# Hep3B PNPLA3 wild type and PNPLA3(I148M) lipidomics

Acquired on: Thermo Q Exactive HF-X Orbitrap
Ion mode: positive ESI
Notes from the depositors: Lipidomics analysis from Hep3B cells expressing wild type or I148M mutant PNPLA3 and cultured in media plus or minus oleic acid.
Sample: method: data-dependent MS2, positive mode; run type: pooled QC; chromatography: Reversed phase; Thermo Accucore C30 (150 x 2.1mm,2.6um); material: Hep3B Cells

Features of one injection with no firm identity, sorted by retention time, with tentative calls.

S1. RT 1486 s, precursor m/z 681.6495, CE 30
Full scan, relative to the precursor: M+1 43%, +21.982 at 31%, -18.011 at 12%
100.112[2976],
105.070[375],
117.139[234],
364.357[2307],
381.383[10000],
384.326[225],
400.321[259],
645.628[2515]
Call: Ion formula C42H85N2O4+; adduct and structure open.

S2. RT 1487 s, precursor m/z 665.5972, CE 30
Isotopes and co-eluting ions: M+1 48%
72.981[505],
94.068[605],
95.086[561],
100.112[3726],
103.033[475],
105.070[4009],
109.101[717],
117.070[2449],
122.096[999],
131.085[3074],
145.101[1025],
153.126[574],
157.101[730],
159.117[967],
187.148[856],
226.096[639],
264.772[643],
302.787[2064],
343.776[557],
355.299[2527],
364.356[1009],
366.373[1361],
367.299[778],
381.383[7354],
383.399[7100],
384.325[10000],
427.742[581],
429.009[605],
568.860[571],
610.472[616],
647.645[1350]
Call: Formula: undetermined. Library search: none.

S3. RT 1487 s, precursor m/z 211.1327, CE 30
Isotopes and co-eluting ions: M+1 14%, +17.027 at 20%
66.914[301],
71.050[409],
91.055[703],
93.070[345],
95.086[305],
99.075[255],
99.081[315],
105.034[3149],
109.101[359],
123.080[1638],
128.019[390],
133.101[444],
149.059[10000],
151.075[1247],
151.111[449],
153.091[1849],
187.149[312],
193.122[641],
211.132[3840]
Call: Likely formula C12H18O3 ([M+H]+, ion C12H19O3+). Estimated probability 0.88.
Assigned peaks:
71.050 C4H7O+
91.055 C7H7+
105.034 C7H5O+
123.080 C8H11O+ (C4H8O2 lost)
133.101 C10H13+ (C2H6O3 lost)
149.059 C9H9O2+ (C3H10O lost)
151.075 C9H11O2+ (C3H8O lost)
151.111 C10H15O+ (C2H4O2 lost)
153.091 C9H13O2+ (C3H6O lost)
211.132 C12H19O3+ precursor

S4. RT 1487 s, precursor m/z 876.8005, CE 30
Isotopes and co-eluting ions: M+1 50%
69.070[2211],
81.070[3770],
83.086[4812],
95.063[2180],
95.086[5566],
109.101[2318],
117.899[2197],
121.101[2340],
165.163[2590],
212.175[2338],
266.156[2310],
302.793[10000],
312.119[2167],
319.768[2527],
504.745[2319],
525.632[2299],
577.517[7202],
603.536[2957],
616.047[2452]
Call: Best ion formula, uncertain: C55H106NO6+.

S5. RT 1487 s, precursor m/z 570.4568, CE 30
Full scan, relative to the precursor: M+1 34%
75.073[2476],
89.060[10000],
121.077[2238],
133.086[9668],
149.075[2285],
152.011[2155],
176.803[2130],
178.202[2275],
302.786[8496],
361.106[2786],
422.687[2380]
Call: Formula: undetermined. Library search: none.

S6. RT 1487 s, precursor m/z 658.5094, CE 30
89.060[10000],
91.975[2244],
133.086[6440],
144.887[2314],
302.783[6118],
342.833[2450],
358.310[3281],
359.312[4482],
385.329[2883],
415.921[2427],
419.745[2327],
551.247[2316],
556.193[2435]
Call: Best ion formula, uncertain: C33H72NO11+. The spectrum may be mixed.

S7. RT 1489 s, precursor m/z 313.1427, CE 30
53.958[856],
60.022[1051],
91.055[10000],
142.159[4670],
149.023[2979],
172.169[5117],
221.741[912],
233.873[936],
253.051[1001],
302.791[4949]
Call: Formula: undetermined. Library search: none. The spectrum may be mixed.

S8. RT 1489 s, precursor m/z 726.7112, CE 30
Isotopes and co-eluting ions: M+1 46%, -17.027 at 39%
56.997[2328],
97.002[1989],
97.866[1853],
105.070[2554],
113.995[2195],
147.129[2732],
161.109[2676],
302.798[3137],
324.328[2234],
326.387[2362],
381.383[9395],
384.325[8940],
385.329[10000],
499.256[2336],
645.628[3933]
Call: Formula: undetermined. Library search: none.

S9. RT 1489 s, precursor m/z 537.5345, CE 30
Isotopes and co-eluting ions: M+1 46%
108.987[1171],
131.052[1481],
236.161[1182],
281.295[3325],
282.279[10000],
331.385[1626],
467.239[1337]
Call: Best ion formula, uncertain: C34H69N2O2+.

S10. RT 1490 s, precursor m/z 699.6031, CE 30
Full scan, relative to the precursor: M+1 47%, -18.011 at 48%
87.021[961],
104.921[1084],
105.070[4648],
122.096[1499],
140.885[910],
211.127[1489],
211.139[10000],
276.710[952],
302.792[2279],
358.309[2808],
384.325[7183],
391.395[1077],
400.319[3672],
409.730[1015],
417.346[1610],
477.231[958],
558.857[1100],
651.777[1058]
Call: Formula: undetermined. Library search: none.

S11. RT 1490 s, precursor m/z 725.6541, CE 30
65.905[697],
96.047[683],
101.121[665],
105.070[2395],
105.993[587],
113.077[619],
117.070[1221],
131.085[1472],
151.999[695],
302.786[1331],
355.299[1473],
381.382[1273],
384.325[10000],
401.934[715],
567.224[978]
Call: Formula: undetermined. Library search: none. The spectrum may be mixed.

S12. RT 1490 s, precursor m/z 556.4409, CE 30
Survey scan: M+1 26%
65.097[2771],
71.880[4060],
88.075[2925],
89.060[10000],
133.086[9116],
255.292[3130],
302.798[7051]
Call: Best ion formula, uncertain: C28H62NO9+. Estimated probability 0.71.
Assigned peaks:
89.060 C4H9O2+
133.086 C6H13O3+

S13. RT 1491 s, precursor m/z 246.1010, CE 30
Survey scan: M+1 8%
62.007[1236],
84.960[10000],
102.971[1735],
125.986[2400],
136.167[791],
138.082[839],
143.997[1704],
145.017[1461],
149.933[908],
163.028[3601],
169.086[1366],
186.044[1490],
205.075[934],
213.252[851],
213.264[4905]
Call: Probably not a sample metabolite as such: calcium adduct ion, CaC9H20NO4+. Estimated probability 0.85.

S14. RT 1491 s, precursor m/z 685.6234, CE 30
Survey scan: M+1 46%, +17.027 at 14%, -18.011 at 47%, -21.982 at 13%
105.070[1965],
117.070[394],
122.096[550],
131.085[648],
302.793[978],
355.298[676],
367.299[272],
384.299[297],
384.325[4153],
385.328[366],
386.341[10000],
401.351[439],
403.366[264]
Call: Best ion formula, uncertain: C44H81N2O3+.

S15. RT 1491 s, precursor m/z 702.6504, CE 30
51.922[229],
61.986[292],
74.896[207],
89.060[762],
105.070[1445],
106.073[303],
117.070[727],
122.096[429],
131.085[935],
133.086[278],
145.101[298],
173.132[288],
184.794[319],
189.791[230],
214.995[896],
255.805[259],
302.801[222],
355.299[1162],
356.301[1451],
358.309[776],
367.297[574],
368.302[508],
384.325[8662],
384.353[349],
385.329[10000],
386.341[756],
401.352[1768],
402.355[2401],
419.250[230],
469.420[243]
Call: Formula: undetermined. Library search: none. The spectrum may be mixed.

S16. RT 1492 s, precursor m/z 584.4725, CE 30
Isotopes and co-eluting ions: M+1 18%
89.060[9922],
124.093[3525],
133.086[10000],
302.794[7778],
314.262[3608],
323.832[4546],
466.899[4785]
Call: Best ion formula, uncertain: C30H66NO9+. Estimated probability 0.69.
Candidates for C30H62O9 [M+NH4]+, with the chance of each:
CCCCCCCCCCCCCCOCCOCCOCCOCCOCCOCCOCCOCCO (43%)
something else (57%)
Assigned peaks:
89.060 C4H9O2+
133.086 C6H13O3+
314.262 C22H34O+•
